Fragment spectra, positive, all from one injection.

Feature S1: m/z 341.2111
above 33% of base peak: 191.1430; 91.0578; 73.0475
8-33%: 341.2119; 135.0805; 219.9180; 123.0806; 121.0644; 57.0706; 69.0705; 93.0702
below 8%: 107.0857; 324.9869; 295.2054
The ion is C22H29O3+. Retention 12.2 min.

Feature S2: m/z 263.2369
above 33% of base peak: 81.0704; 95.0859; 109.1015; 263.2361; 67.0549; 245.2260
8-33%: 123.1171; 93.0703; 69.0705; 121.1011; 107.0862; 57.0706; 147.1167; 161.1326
The ion is C18H31O+. Class: Fatty Acyls. Estimated probability 1.00. Retention 11.8 min.
Annotated peaks: 57.0706 C4H9+; 67.0549 C5H7+; 69.0705 C5H9+; 81.0704 C6H9+; 93.0703 C7H9+; 95.0859 C7H11+; 107.0862 C8H11+; 109.1015 C8H13+; 121.1011 C9H13+; 123.1171 C9H15+; 147.1167 C11H15+; 161.1326 C12H17+; 263.2361 precursor

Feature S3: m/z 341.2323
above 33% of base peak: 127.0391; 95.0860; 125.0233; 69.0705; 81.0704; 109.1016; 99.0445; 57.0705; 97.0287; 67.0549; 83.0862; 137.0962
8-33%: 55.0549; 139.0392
Tentative composition C19H33O5+. Estimated probability 0.80. Retention 11.7 min.
Annotated peaks: 55.0549 C4H7+; 57.0705 C4H9+; 67.0549 C5H7+; 69.0705 C5H9+; 81.0704 C6H9+; 83.0862 C6H11+; 95.0860 C7H11+; 97.0287 C5H5O2+; 99.0445 C5H7O2+; 109.1016 C8H13+; 125.0233 C6H5O3+; 127.0391 C6H7O3+; 137.0962 C9H13O+; 139.0392 C7H7O3+

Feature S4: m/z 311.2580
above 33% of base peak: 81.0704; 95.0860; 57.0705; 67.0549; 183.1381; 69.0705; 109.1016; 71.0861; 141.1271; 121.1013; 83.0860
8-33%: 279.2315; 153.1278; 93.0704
Probably FA 18:2;O methyl ester, C19H34O3, as [M+H]+. Estimated probability 0.75. Retention 12.5 min.
Annotated peaks: 57.0705 C4H9+; 67.0549 C5H7+; 69.0705 C5H9+; 71.0861 C5H11+; 81.0704 C6H9+; 83.0860 C6H11+; 93.0704 C7H9+; 95.0860 C7H11+; 109.1016 C8H13+; 121.1013 C9H13+; 141.1271 C9H17O+; 153.1278 C10H17O+; 183.1381 C11H19O2+

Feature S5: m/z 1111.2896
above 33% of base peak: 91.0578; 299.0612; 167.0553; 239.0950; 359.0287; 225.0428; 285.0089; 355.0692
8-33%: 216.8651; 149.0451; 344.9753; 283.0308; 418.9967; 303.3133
Likely siloxane background ion. Estimated probability 0.95. Retention 13.8 min.

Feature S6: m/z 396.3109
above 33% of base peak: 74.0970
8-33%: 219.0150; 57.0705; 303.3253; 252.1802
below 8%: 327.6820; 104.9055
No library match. Tentative formulas, best first: C23H42NO4+ 0.75. If right, neutral C23H41NO4, [M+H]+. Assuming C23H42NO4+: fragment formulas: 74.0970 C4H12N+, 57.0705 C4H9+. Retention 11.9 min.

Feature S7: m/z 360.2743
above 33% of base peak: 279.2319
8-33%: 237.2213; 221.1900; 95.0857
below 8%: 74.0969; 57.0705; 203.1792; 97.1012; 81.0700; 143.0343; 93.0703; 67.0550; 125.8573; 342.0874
[M+NH4]+ of C19H34O5; best candidate, uncertain: 2,2,14,14-tetramethyl-8-oxopentadecanedioic acid, CC(C)(CCCCCC(=O)CCCCCC(C)(C)C(=O)O)C(=O)O. Estimated probability 0.59. Retention 11.8 min.
Annotated peaks: 57.0705 C4H9+; 67.0550 C5H7+; 81.0700 C6H9+; 93.0703 C7H9+; 95.0857 C7H11+; 97.1012 C7H13+; 143.0343 C6H7O4+; 237.2213 C16H29O+; 279.2319 C18H31O2+
Structure candidates for C19H34O5 [M+NH4]+, most likely first: 0.59 2,2,14,14-tetramethyl-8-oxopentadecanedioic acid, CC(C)(CCCCCC(=O)CCCCCC(C)(C)C(=O)O)C(=O)O; 0.41 none of these

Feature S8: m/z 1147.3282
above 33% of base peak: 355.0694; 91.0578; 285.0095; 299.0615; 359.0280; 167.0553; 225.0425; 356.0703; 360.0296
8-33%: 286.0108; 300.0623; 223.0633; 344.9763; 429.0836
Likely siloxane background ion. Estimated probability 0.95. Retention 12.0 min.

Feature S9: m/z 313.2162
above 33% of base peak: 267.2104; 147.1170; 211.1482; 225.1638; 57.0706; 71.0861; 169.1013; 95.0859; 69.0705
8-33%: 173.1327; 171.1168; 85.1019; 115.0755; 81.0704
The ion is C21H29O2+. Class: Prenol lipids. Estimated probability 1.00. Retention 12.2 min.
Annotated peaks: 57.0706 C4H9+; 69.0705 C5H9+; 71.0861 C5H11+; 81.0704 C6H9+; 85.1019 C6H13+; 95.0859 C7H11+; 115.0755 C6H11O2+; 147.1170 C11H15+; 169.1013 C13H13+; 171.1168 C13H15+; 173.1327 C13H17+; 211.1482 C16H19+; 225.1638 C17H21+

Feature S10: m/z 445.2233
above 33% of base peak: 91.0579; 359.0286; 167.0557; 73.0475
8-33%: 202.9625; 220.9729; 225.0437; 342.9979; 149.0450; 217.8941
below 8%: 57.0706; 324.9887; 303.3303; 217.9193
Likely siloxane background ion. Estimated probability 0.95. Retention 15.1 min.

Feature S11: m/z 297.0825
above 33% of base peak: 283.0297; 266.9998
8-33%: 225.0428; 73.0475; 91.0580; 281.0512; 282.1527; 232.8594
Reads as iron adduct ion (FeC10H25O4S+). Estimated probability 0.68. Retention 15.2 min.

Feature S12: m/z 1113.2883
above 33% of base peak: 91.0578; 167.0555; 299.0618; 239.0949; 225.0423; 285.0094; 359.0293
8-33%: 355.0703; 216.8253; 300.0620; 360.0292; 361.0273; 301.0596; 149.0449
Likely siloxane background ion. Estimated probability 0.95. Retention 13.6 min.

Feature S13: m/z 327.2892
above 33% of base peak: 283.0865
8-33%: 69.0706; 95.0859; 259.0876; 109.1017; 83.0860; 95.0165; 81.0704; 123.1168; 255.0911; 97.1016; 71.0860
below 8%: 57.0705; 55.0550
The ion is C20H39O3+. Some main peaks are unassigned, so the spectrum may be mixed. Retention 11.7 min.

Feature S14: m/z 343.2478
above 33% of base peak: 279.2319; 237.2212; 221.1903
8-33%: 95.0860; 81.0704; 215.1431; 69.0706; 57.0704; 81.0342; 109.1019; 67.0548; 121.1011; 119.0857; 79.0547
Tentative composition C19H35O5+. Estimated probability 0.80. Retention 11.8 min.
Annotated peaks: 57.0704 C4H9+; 67.0548 C5H7+; 69.0706 C5H9+; 79.0547 C6H7+; 81.0342 C5H5O+; 81.0704 C6H9+; 95.0860 C7H11+; 109.1019 C8H13+; 119.0857 C9H11+; 121.1011 C9H13+; 221.1903 C15H25O+; 237.2212 C16H29O+; 279.2319 C18H31O2+
Structure candidates for C19H34O5 [M+H]+, most likely first: 0.22 2,2,14,14-tetramethyl-8-oxopentadecanedioic acid, CC(C)(CCCCCC(=O)CCCCCC(C)(C)C(=O)O)C(=O)O; 0.07 13-Hydroxy-9-methoxy-10-oxo-11-octadecenoic acid, CCCCCC(O)C=CC(=O)C(CCCCCCCC(=O)O)OC; 0.71 none of these

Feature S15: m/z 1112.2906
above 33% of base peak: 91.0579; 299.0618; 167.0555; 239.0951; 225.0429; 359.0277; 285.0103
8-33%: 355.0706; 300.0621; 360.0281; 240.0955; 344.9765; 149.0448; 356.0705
Likely siloxane background ion. Estimated probability 0.95. Retention 12.9 min.

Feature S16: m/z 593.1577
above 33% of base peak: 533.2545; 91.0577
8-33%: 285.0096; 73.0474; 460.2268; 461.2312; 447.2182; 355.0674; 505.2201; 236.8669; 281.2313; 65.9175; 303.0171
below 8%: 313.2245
Likely siloxane background ion. A better scan would help confirm this. Estimated probability 0.93. Retention 12.7 min.

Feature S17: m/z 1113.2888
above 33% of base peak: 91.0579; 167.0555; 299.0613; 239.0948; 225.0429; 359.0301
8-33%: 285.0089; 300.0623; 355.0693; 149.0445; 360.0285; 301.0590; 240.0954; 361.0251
Likely siloxane background ion. Estimated probability 0.95. Retention 13.2 min.

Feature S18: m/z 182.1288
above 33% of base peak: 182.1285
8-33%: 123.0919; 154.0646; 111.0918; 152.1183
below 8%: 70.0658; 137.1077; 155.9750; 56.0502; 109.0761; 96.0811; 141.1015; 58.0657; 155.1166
Tentative composition C9H16N3O+. Estimated probability 0.89. Retention 16.4 min.
Annotated peaks: 56.0502 C3H6N+; 58.0657 C3H8N+; 70.0658 C4H8N+; 96.0811 C6H10N+; 109.0761 C6H9N2+; 111.0918 C6H11N2+; 123.0919 C7H11N2+; 137.1077 C8H13N2+; 152.1183 C8H14N3+; 182.1285 precursor

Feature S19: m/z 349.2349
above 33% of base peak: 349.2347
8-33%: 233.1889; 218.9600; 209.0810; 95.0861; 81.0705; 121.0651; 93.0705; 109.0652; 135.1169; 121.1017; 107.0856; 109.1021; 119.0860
Tentative composition C19H34NaO4+. This ion alone may not settle the call. Estimated probability 0.83. Retention 11.8 min.
Annotated peaks: 81.0705 C6H9+; 93.0705 C7H9+; 95.0861 C7H11+; 107.0856 C8H11+; 109.0652 C7H9O+; 109.1021 C8H13+; 119.0860 C9H11+; 121.0651 C8H9O+; 121.1017 C9H13+; 135.1169 C10H15+; 233.1889 C14H26NaO+; 349.2347 precursor

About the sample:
Sample origin: Chlorogloeopsis fritschii PCC 6912
Acquired on: Q Exactive HF
Material: culture supernatant
Setting: shaking flask culture
Extract: solid phase extraction
Study: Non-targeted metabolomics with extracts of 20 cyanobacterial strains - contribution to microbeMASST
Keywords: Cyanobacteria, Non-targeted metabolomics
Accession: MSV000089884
